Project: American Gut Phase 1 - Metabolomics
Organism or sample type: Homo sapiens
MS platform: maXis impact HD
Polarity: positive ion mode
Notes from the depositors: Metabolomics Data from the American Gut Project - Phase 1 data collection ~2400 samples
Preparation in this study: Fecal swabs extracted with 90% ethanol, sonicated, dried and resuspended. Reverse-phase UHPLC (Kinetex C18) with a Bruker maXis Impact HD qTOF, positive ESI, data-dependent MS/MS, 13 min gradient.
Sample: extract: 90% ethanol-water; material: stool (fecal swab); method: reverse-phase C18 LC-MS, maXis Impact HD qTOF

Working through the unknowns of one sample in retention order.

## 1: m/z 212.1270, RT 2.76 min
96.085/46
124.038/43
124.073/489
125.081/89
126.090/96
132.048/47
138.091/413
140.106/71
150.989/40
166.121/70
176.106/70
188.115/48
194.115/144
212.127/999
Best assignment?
Ion formula C11H18NO3+; adduct and structure open. A better scan would help confirm this.

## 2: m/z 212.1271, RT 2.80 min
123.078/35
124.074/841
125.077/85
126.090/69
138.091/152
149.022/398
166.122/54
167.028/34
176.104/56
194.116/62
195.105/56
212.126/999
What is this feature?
Ion formula C11H18NO3+; adduct and structure open. A better scan would help confirm this. Some main peaks are unassigned, so the spectrum may be mixed.

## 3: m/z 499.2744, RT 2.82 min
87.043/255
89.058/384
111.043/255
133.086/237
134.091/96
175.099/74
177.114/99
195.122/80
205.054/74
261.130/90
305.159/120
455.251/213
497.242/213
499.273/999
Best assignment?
Best ion formula, uncertain: C22H43O12+.

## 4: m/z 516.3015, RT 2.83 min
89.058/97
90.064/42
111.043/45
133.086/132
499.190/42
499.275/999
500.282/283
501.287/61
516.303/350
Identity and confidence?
Ion C22H46NO12+, likely [M+NH4]+ of C22H42O12; structure open.
Peak formulas, by exact mass: 516.303 C22H46NO12+ precursor; 499.275 C22H43O12+ loss of NH3; 133.086 C6H13O3+
Chance of each structure for C22H42O12 [M+NH4]+: OCCOCCOCCOCCOC1COC2C(OCCOCCOCCOCCO)COC12 0.46; O=C(CCCCC(=O)OCCOCCOCCOCCO)OCCOCCOCCOCCO 0.07; not listed 0.47

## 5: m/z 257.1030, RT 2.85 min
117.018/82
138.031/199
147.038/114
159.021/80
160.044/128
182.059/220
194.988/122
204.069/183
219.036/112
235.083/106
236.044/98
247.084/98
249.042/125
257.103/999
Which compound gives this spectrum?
No annotation.

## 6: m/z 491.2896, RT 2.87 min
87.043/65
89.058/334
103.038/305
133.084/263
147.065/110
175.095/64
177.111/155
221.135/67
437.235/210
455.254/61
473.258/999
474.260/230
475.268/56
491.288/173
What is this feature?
Best ion formula, uncertain: C28H44O5P+. This spectrum alone may not be enough to confirm it.

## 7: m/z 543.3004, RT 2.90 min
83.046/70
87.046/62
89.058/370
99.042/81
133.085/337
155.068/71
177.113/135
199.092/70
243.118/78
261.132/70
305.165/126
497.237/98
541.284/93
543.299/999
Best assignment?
No confident match or formula.

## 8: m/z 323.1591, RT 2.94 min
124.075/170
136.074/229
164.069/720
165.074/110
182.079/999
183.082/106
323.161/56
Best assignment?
Best ion formula, uncertain: C16H23N2O5+. A better scan would help confirm this.

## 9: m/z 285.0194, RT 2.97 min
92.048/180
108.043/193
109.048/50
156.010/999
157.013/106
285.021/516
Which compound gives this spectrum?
[M+H]+ of C10H9ClN4O2S; best candidate, uncertain: Sulfachloropyridazine, Nc1ccc(S(=O)(=O)Nc2ccc(Cl)nn2)cc1. A better scan would help confirm this.
Peak formulas, by exact mass: 285.021 C10H10ClN4O2S+ precursor; 156.010 C6H6NO2S+; 108.043 C4H4N4+•
Chance of each structure for C10H9ClN4O2S [M+H]+: Sulfachloropyridazine, Nc1ccc(S(=O)(=O)Nc2ccc(Cl)nn2)cc1 0.53; Sulfaclozine, Nc1ccc(S(=O)(=O)Nc2cncc(Cl)n2)cc1 0.27; sulfachlorpyrazine, Nc1ccc(S(=O)(=O)Nc2cnc(Cl)cn2)cc1 0.05; not listed 0.15

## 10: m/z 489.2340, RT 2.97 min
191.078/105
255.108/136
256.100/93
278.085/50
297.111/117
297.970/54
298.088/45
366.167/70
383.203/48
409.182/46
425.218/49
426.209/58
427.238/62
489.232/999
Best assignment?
Precursor loses CH2O2 + H2O to 425.218.

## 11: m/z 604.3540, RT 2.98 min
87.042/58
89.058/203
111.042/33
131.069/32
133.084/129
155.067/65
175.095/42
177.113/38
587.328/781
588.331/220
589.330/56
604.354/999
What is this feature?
Ion C26H54NO14+, likely [M+NH4]+ of C26H50O14; structure open. A better scan would help confirm this.
Peak formulas, by exact mass: 604.354 C26H54NO14+ precursor; 587.328 C26H51O14+ loss of NH3; 175.095 C8H15O4+
Chance of each structure for C26H50O14 [M+NH4]+: OCCOCCOCCOCCOCCOC1COC2C(OCCOCCOCCOCCOCCO)COC12 (in silico) 0.08; O=C(CCCCC(=O)OCCOCCOCCOCCOCCO)OCCOCCOCCOCCOCCO (in silico) 0.03; not listed 0.89

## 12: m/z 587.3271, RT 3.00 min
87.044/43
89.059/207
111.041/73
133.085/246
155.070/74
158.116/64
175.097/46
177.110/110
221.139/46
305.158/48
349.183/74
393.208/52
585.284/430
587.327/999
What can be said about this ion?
Best ion formula, uncertain: C26H51O14+. A better scan would help confirm this.
Peak formulas, by exact mass: 587.327 C26H51O14+ precursor; 349.183 C16H29O8+; 305.158 C14H25O7+; 221.139 C10H21O5+; 175.097 C8H15O4+; 155.070 C8H11O3+; 133.085 C6H13O3+; 89.059 C4H9O2+; 87.044 C4H7O2+
Chance of each structure for C26H50O14 [M+H]+: CC(=O)OCCOCCOCCOCCOCCOCCOCCOCCOCCOCCOCCOC(C)=O 0.08; COC(=O)CCOCCOCCOCCOCCOCCOCCOCCOCCOCCOCCC(=O)OC 0.06; COC(=O)CCOCCOCCOCCOCCOCCOCCOCCOCCOCCOCCOC(C)=O 0.04; not listed 0.82

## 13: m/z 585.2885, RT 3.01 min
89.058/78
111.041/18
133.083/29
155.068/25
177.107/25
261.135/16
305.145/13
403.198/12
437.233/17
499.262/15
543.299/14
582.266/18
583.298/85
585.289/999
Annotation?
Best ion formula, uncertain: C24H50KO13+. A better scan would help confirm this.

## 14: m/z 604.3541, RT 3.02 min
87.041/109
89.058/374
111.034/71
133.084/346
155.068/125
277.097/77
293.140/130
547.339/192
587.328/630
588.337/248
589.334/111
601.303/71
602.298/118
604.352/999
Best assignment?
Ion formula C26H54NO14+; adduct and structure open. A better scan would help confirm this.

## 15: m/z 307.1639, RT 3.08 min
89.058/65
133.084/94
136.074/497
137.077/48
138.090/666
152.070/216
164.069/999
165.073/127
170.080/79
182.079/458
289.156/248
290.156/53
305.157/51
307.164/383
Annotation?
Best ion formula, uncertain: C16H23N2O4+. A better scan would help confirm this.

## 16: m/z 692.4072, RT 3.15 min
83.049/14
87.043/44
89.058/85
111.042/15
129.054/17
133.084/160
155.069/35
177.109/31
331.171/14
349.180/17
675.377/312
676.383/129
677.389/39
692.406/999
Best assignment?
Ion C30H62NO16+, likely [M+NH4]+ of C30H58O16; structure open.
Peak formulas, by exact mass: 692.406 C30H62NO16+ precursor; 675.377 C30H59O16+ loss of NH3; 349.180 C23H25O3+; 129.054 C6H9O3+; 87.043 C4H7O2+; 83.049 C5H7O+
Chance of each structure for C30H58O16 [M+NH4]+: OCCOCCOCCOCCOCCOCCOC1COC2C(OCCOCCOCCOCCOCCOCCO)COC12 (in silico) 0.08; O=C(O)CCCCC(=O)OCCOCCOCCOCCOCCOCCOCCOCCOCCOCCOCCOCCO 0.04; O=C(CCCCC(=O)OCCOCCOCCOCCOCCOCCO)OCCOCCOCCOCCOCCOCCO (in silico) 0.03; not listed 0.85

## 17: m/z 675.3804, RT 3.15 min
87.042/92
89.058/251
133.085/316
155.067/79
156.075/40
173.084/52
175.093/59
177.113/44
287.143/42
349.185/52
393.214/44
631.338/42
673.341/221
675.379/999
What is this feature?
Not annotated.

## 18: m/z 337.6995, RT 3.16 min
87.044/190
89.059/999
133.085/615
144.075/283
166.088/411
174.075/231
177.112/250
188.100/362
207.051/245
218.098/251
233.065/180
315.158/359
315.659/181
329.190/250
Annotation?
By mass alone: 89.059 C4H9O2+, 87.044 C4H7O2+. Often a marker: 89.059 (polyethylene glycol unit); isomers are possible.

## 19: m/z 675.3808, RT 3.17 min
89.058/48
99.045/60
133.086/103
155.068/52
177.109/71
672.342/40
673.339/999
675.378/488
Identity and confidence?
By mass alone: 133.086 C6H13O3+, 99.045 C5H7O2+.

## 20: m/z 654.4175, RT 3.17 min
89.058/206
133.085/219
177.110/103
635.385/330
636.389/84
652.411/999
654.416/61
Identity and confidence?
Likely HO-PEG14-OH, OCCOCCOCCOCCOCCOCCOCCOCCOCCOCCOCCOCCOCCOCCO (C28H58O15, [M+NH4]+). The selected precursor is its M+2 isotope peak.

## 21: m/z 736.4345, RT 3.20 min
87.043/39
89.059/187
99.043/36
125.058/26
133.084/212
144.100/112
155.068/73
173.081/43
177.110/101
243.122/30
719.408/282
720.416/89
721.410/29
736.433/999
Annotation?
Precursor loses NH3 to 719.408. By mass alone: 89.059 C4H9O2+, 87.043 C4H7O2+. Often a marker: 89.059 (polyethylene glycol unit); isomers are possible.

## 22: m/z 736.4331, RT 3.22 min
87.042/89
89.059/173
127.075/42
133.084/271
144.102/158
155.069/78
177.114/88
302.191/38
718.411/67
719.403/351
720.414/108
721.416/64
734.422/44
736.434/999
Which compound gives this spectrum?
Precursor loses NH3 to 719.403. By mass alone: 89.059 C4H9O2+. Often a marker: 89.059 (polyethylene glycol unit); isomers are possible.

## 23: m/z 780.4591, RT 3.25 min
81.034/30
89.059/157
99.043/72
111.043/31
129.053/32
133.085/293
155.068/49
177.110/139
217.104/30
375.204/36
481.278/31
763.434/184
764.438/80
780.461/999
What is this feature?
Precursor loses NH3 to 763.434. By mass alone: 89.059 C4H9O2+, 81.034 C5H5O+. Often a marker: 89.059 (polyethylene glycol unit); isomers are possible.

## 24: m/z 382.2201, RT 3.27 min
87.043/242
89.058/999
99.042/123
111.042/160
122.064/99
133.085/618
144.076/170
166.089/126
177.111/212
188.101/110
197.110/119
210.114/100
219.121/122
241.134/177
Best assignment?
Best ion formula, uncertain: C20H32NO6+. A better scan would help confirm this. Some main peaks are unassigned, so the spectrum may be mixed.

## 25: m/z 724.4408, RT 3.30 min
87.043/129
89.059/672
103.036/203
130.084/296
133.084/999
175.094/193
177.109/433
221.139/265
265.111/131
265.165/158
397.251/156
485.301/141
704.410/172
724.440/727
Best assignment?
By mass alone: 89.059 C4H9O2+, 87.043 C4H7O2+. Often a marker: 89.059 (polyethylene glycol unit); isomers are possible.

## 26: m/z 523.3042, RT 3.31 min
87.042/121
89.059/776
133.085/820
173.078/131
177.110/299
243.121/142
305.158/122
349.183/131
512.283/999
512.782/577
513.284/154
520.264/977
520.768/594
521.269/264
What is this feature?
Best ion formula, uncertain: C32H43O6+. A better scan would help confirm this.

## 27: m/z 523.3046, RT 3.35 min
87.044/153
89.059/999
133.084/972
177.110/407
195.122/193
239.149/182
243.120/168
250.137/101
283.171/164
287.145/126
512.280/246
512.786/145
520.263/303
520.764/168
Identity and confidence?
Best ion formula, uncertain: C32H43O6+. A better scan would help confirm this.

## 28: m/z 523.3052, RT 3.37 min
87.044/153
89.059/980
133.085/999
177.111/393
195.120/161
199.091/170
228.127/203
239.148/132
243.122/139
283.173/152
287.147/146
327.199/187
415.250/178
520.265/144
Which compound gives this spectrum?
Best ion formula, uncertain: C32H43O6+. A better scan would help confirm this.
Peak formulas, by exact mass: 287.147 C14H23O6+; 243.122 C12H19O5+; 239.148 C10H23O6+; 87.044 C4H7O2+

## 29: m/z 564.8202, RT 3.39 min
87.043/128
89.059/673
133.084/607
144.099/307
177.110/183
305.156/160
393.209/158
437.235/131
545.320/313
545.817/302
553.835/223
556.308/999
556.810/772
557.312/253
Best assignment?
By mass alone: 89.059 C4H9O2+, 87.043 C4H7O2+. Often a marker: 89.059 (polyethylene glycol unit); isomers are possible.
